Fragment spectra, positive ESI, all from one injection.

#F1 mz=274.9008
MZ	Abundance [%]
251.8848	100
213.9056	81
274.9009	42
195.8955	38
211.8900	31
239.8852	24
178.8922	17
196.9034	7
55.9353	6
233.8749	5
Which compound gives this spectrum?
Reads as inorganic or metal-containing ion. Confidence 0.80. RT 8.6 min.

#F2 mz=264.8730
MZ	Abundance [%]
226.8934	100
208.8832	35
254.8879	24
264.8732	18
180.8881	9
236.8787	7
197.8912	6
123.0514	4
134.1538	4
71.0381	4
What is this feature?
Reads as inorganic or metal-containing ion. Confidence 0.80. RT 8.7 min.

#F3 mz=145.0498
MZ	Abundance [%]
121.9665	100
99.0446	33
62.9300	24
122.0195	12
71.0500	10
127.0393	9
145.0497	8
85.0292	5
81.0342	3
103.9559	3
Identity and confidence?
Composition C6H9O4+; not identified further. Some main peaks are unassigned, so the spectrum may be mixed. RT 8.7 min.

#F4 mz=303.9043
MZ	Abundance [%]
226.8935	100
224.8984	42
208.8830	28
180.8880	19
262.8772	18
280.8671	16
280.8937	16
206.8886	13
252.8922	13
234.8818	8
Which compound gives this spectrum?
Reads as inorganic or metal-containing ion. Confidence 0.80. RT 8.7 min.

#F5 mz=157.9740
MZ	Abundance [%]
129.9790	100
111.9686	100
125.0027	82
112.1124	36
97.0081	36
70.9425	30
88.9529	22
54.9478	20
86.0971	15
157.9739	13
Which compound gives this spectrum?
Losses from the precursor: CO to 129.9790, CH2O2 to 111.9686. RT 8.6 min.

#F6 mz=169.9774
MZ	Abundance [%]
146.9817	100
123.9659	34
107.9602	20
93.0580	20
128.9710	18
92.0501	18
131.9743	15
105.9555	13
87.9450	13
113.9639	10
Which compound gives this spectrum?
Reads as inorganic or metal-containing ion. Confidence 0.80. RT 8.6 min.

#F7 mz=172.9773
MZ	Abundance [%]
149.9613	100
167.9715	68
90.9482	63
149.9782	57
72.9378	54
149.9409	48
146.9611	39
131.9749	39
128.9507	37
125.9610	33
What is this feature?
Reads as inorganic or metal-containing ion. Confidence 0.80. RT 8.6 min.

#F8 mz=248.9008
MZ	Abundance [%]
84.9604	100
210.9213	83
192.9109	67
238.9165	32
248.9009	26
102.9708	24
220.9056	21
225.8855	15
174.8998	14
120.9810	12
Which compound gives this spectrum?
Reads as inorganic or metal-containing ion. Confidence 0.80. RT 8.7 min.

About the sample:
Source: Solanum tuberosum
MS platform: Orbitrap
Extract: methanol with 1% acetic acid
Material: tuber skin (periderm)
Tags: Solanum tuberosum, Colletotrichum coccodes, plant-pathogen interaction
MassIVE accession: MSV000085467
